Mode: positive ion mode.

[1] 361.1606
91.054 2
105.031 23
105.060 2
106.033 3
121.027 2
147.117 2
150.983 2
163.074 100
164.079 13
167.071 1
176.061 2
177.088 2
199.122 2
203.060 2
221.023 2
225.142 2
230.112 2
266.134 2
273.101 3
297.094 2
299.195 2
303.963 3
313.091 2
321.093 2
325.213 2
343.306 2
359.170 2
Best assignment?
Tentative composition C20H25O6+. This ion alone may not settle the call. Observed at 1.4 min.
Assigned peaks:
  105.031: C7H5O+
  163.074: C10H11O2+ (C10H14O4 lost)

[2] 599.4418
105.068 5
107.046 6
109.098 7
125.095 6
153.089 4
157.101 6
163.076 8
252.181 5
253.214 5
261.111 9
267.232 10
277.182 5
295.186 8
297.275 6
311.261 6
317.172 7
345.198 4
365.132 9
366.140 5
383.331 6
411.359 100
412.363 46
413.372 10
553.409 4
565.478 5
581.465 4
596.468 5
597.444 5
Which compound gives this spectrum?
Tentative composition C36H59N2O5+. Observed at 9.4 min.
Assigned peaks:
  105.068: C8H9+
  107.046: C2H7N2O3+
  125.095: C8H13O+
  153.089: C9H13O2+
  157.101: C12H13+
  163.076: C10H11O2+
  252.181: C11H26NO5+
  253.214: C16H29O2+
  261.111: C15H17O4+
  267.232: C17H31O2+
  295.186: C17H27O4+
  297.275: C19H37O2+
  317.172: C19H25O4+
  383.331: C27H43O+

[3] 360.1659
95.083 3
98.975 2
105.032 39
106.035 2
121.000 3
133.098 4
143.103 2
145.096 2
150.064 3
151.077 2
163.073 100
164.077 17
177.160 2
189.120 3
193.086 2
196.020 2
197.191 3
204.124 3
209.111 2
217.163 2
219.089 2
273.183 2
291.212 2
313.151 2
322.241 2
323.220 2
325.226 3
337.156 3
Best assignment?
Likely formula C16H22O8 ([M+NH4]+, ion C16H26NO8+). This scan alone may not settle the call. Observed at 4.5 min.
Assigned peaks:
  105.032: C7H5O+
  163.073: C10H11O2+ (C6H15NO6 lost)

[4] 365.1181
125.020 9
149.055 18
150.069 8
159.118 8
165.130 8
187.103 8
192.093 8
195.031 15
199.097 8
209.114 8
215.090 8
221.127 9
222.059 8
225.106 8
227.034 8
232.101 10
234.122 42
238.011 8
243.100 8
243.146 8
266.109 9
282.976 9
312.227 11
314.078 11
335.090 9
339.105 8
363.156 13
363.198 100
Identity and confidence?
Tentative composition C16H22NaO8+. This ion alone may not settle the call. Observed at 2.6 min.

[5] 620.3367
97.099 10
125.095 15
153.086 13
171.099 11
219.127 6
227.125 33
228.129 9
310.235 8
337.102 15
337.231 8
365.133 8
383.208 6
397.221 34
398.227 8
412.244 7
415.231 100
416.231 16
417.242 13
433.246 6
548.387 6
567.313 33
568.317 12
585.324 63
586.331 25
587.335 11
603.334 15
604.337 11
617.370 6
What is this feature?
Tentative composition C30H51O13+. What was isolated is the M+1 isotope of that ion. Observed at 5.2 min.

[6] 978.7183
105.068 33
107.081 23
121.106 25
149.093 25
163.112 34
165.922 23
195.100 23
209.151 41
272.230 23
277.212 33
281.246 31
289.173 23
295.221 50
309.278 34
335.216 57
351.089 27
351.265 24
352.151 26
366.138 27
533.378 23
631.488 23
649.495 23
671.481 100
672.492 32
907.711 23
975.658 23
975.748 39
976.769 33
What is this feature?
Tentative composition C56H101NO10P+. Observed at 9.3 min.
Assigned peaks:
  105.068: C8H9+
  163.112: C11H15O+
  195.100: C11H15O3+
  209.151: C13H21O2+
  277.212: C18H29O2+
  281.246: C18H33O2+
  309.278: C20H37O2+
  335.216: C20H31O4+
  672.492: C37H71NO7P+

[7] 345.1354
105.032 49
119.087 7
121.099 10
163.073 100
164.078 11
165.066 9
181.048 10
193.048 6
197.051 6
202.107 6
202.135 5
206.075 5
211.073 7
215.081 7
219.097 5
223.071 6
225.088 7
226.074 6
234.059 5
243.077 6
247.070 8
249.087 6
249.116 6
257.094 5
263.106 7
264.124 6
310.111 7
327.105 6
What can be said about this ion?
Tentative composition C19H21O6+. This scan alone may not settle the call. Observed at 2.6 min.
Assigned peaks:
  105.032: C7H5O+
  121.099: C9H13+
  163.073: C10H11O2+ (C9H10O4 lost)
  181.048: C9H9O4+ (C10H12O2 lost)
  193.048: C10H9O4+ (C9H12O2 lost)
  211.073: C14H11O2+ (C5H10O4 lost)
  225.088: C15H13O2+ (C4H8O4 lost)
  243.077: C18H11O+ (CH10O5 lost)
  249.087: C17H13O2+ (C2H8O4 lost)
  263.106: C18H15O2+ (CH6O4 lost)

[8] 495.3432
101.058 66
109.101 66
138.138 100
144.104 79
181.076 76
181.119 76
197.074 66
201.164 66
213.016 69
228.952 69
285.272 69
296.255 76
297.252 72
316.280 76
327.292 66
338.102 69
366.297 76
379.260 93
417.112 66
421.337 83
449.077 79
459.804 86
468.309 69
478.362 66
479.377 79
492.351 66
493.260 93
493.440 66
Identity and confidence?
Tentative composition C30H48NaO4+. This ion alone may not settle the call. Observed at 7.9 min.

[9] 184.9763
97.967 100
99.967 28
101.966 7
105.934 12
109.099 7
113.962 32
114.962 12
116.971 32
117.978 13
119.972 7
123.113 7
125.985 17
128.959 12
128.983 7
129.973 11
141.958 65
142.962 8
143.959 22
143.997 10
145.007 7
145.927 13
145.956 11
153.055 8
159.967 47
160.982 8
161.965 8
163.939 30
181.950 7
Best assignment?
Reads as inorganic or metal-containing ion. This scan alone may not settle the call. Observed at 9.9 min.

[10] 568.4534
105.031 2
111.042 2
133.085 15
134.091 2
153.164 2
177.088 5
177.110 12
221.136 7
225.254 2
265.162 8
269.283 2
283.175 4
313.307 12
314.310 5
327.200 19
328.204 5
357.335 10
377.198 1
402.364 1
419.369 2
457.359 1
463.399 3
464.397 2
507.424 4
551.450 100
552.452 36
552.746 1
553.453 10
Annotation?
Tentative composition C33H62NO6+. The call may need more than this one scan. Observed at 7.9 min.
Assigned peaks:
  177.088: C11H13O2+
  265.162: C12H25O6+
  313.307: C20H41O2+
  357.335: C22H45O3+

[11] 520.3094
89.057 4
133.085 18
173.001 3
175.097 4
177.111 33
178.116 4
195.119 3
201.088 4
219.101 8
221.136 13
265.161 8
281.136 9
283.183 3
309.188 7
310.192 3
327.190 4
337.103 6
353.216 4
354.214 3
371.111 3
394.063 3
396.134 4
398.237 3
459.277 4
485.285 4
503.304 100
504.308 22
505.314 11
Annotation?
Tentative composition C29H46NO5S+. The call may need more than this one scan. Observed at 2.7 min.
Assigned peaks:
  265.161: C16H25OS+
  309.188: C18H29O2S+

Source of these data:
Species: Homo sapiens
MS platform: maXis
Material: skin swab
Data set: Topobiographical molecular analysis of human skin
